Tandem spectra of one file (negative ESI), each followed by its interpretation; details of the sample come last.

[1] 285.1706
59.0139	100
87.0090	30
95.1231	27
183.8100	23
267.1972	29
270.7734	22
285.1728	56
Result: Best ion formula, uncertain: C15H25O5-. A better scan would help confirm this. (p = 0.88) The spectrum may be mixed. It comes off at 14.7 min. CE 30.
Peak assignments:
- 59.0139 C2H3O2-
- 87.0090 C3H3O3-
- 285.1728 C15H25O5- (precursor)

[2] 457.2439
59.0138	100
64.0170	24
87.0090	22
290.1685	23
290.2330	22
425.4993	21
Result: Best ion formula, uncertain: C23H37O9-. (p = 0.65) The spectrum may be mixed. It comes off at 14.7 min. CE 30.
Peak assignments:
- 59.0138 C2H3O2-
- 87.0090 C3H3O3-
- 290.1685 C21H22O-•

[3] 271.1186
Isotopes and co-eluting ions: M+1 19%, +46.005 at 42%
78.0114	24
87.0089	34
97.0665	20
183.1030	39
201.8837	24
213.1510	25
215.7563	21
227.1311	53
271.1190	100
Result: Best ion formula, uncertain: C13H19O6-. A better scan would help confirm this. It comes off at 14.7 min. CE 30.

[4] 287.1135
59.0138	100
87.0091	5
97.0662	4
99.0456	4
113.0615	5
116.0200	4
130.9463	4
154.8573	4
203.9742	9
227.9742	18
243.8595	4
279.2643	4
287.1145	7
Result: Best ion formula, uncertain: C13H19O7-. (p = 0.56) The spectrum may be mixed. It comes off at 14.7 min. CE 30.
Peak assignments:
- 59.0138 C2H3O2-
- 87.0091 C3H3O3-
- 113.0615 C6H9O2-
- 287.1145 C13H19O7- (precursor)

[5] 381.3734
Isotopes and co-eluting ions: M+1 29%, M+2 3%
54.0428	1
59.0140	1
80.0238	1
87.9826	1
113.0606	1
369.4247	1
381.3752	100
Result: Best ion formula, uncertain: C25H49O2-. It comes off at 14.7 min. CE 30.

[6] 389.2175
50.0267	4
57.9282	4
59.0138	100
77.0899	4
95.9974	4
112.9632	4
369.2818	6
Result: Best ion formula, uncertain: C19H33O8-. (p = 0.74) The spectrum may be mixed. It comes off at 14.7 min. CE 30.
Peak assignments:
- 59.0138 C2H3O2-

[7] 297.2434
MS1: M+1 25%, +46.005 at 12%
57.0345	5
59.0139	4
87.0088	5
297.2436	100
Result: Likely formula C18H34O3 ([M-H]-, ion C18H33O3-). (p = 0.74). It comes off at 14.7 min. CE 30.
Peak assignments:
- 57.0345 C3H5O-
- 59.0139 C2H3O2-
- 87.0088 C3H3O3-
- 297.2436 C18H33O3- (precursor)

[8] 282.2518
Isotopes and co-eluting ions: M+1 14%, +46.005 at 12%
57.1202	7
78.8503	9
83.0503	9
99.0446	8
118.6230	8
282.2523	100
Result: Best ion formula, uncertain: C18H33O2-. The selected precursor is its M+1 isotope peak. It comes off at 14.7 min. CE 30.

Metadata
Organism or sample type: Caenorhabditis elegans
MS platform: Thermo Orbitrap ID-X Tribrid
Preparation in this study: ~5,000 day 1 adult worms, Folch extraction with LipidSplash standards; reversed phase C18 UHPLC (Accucore), Orbitrap ID-X, positive and negative ESI, data-dependent MS2.
Sample metadata: method: negative mode lipidomics, C18; time: day 1 adult; genotype: osm-8(dr170) ptr-23(dr180) double mutant; material: whole worms (day 1 adults); medium: NGM plates with OP50, 51 mM NaCl
Dataset: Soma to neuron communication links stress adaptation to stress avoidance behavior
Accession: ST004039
